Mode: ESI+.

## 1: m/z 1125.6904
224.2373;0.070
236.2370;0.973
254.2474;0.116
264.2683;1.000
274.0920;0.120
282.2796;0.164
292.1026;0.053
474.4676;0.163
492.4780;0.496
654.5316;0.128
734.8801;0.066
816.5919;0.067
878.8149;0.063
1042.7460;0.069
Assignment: Tentatively GM3 d18:1/14:0, CCCCCCCCCCCCCC=CC(O)C(COC1OC(CO)C(OC2OC(CO)C(O)C(OC3(C(=O)O)CC(O)C(NC(C)=O)C(C(O)C(O)CO)O3)C2O)C(O)C1O)NC(=O)CCCCCCCCCCCCC or a related isomer (C55H100N2O21, [M+H]+). Observed at 20.6 min.
Annotated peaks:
654.5316 = C41H70N2O4+•
492.4780 = C32H62NO2+
292.1026 = C11H18NO8+
274.0920 = C11H16NO7+
264.2683 = C18H34N+
254.2474 = C16H32NO+
236.2370 = C16H30N+
224.2373 = C15H30N+
Ranked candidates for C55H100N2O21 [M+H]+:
0.27 CCCCCCCCCCCC=CC(O)C(COC1OC(CO)C(OC2OC(CO)C(O)C(OC3(C(=O)O)CC(O)C(NC(C)=O)C(C(O)C(O)CO)O3)C2O)C(O)C1O)NC(=O)CCCCCCCCCCCCCCC
0.18 GM3 d18:1/14:0, CCCCCCCCCCCCCC=CC(O)C(COC1OC(CO)C(OC2OC(CO)C(O)C(OC3(C(=O)O)CC(O)C(NC(C)=O)C(C(O)C(O)CO)O3)C2O)C(O)C1O)NC(=O)CCCCCCCCCCCCC
0.55 none of these

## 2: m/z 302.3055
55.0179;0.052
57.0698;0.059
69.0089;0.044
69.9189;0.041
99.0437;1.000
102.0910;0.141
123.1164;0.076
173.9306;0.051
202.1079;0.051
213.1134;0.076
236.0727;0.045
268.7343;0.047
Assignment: Likely formula C18H36O2 ([M+NH4]+, ion C18H40NO2+). Observed at 20.6 min.

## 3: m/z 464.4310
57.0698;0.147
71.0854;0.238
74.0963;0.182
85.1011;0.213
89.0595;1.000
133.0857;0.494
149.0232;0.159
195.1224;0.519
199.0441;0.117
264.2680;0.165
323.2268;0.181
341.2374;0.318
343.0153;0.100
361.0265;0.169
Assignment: Tentatively 2-[2-[2-(2-octadecoxyethoxy)ethoxy]ethoxy]ethanol, CCCCCCCCCCCCCCCCCCOCCOCCOCCOCCO or a related isomer (C26H54O5, [M+NH4]+). Class: Organooxygen compounds. Observed at 20.6 min.
Annotated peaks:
195.1224 = C8H19O5+
85.1011 = C6H13+
71.0854 = C5H11+
57.0698 = C4H9+
Ranked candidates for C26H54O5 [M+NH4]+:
0.62 2-[2-[2-(2-octadecoxyethoxy)ethoxy]ethoxy]ethanol, CCCCCCCCCCCCCCCCCCOCCOCCOCCOCCO
0.38 none of these

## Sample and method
Sample origin: Homo sapiens
Instrument: Orbitrap Eclipse
Material: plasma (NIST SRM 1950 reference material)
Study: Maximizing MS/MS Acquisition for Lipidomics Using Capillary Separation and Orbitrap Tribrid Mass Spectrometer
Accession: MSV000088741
